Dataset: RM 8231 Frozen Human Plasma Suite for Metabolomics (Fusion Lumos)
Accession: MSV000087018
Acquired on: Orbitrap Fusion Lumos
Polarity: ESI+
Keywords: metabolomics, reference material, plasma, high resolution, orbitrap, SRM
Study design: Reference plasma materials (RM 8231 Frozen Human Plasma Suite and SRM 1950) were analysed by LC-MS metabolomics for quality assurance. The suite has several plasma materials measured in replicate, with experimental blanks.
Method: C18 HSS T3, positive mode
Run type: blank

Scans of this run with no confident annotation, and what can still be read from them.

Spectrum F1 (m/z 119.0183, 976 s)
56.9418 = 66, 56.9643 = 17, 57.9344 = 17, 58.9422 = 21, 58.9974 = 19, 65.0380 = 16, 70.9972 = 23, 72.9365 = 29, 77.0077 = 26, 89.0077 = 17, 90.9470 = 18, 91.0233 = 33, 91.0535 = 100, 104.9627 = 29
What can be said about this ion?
Likely inorganic or metal-containing ion. This scan alone may not settle the call. Estimated probability 0.78.

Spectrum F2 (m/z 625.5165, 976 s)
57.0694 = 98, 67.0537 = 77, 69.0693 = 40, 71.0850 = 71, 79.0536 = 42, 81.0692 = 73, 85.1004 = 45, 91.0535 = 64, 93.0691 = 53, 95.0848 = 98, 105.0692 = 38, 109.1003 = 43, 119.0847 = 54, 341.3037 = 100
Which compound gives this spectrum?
Likely formula C41H70O5 ([M+H-H2O]+, ion C41H69O4+). Likely class: Glycerolipids. Estimated probability 0.88.
Peak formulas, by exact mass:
- 341.3037 C21H41O3+
- 119.0847 C9H11+
- 109.1003 C8H13+
- 105.0692 C8H9+
- 95.0848 C7H11+
- 93.0691 C7H9+
- 91.0535 C7H7+
- 85.1004 C6H13+
- 81.0692 C6H9+
- 79.0536 C6H7+
- 71.0850 C5H11+
- 69.0693 C5H9+
- 67.0537 C5H7+
- 57.0694 C4H9+

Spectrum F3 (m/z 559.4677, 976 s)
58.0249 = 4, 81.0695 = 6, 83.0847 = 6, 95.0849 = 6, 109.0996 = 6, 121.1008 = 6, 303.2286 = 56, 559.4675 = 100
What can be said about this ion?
Tentative composition C34H64NaO4+. Estimated probability 0.51.
Peak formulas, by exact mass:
- 559.4675 C34H64NaO4+ precursor
- 303.2286 C20H31O2+
- 121.1008 C9H13+
- 109.0996 C8H13+
- 95.0849 C7H11+
- 83.0847 C6H11+
- 81.0695 C6H9+

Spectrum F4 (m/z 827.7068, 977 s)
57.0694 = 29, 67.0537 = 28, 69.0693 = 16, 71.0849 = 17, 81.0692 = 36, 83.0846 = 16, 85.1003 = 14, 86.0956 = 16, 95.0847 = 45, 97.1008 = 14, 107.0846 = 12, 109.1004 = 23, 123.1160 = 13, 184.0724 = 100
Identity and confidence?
Fragments with one fitting formula: 123.1160 C9H15+, 109.1004 C8H13+, 107.0846 C8H11+, 97.1008 C7H13+, 95.0847 C7H11+, 86.0956 C5H12N+, 85.1003 C6H13+, 83.0846 C6H11+, 81.0692 C6H9+, 71.0849 C5H11+, 69.0693 C5H9+, 67.0537 C5H7+, 57.0694 C4H9+.

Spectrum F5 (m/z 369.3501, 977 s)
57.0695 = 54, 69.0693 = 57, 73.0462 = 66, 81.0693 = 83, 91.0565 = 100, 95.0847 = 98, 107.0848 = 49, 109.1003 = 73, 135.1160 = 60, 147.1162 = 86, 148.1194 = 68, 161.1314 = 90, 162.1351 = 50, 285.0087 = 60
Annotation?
Composition C27H45+; not identified further. Likely class: Steroids and steroid derivatives. Estimated probability 0.99.
Peak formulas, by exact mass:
- 161.1314 C12H17+
- 147.1162 C11H15+
- 135.1160 C10H15+
- 109.1003 C8H13+
- 107.0848 C8H11+
- 95.0847 C7H11+
- 81.0693 C6H9+
- 69.0693 C5H9+
- 57.0695 C4H9+

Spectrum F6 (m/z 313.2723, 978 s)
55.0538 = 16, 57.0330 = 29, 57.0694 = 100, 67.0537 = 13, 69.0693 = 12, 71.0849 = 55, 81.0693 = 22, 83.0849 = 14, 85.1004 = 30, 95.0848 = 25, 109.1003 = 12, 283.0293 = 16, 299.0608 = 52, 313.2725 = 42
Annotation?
Tentatively the lipid MG 16:0 (C19H38O4, [M+H-H2O]+). Estimated probability 0.63.
Peak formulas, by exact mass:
- 313.2725 C19H37O3+ precursor
- 109.1003 C8H13+
- 95.0848 C7H11+
- 85.1004 C6H13+
- 83.0849 C6H11+
- 81.0693 C6H9+
- 71.0849 C5H11+
- 69.0693 C5H9+
- 67.0537 C5H7+
- 57.0694 C4H9+
- 57.0330 C3H5O+
- 55.0538 C4H7+

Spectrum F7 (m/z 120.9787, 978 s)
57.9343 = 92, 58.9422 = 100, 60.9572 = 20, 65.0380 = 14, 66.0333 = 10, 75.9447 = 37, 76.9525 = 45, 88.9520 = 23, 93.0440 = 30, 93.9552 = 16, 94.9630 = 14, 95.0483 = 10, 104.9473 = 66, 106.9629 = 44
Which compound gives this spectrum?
Likely inorganic or metal-containing ion. Estimated probability 0.80.

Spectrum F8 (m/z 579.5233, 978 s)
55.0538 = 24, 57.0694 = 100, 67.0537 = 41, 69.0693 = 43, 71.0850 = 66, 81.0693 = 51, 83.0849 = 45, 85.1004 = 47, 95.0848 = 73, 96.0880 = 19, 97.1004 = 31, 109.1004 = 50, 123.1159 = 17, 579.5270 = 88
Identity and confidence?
Candidate ion formulas, none certain: C39H67N2O+ (score 0.13, explains 79%). Fragments with one fitting formula: 123.1159 C9H15+, 109.1004 C8H13+, 97.1004 C7H13+, 95.0848 C7H11+, 85.1004 C6H13+, 83.0849 C6H11+, 81.0693 C6H9+, 71.0850 C5H11+, 69.0693 C5H9+, 67.0537 C5H7+, 57.0694 C4H9+, 55.0538 C4H7+.
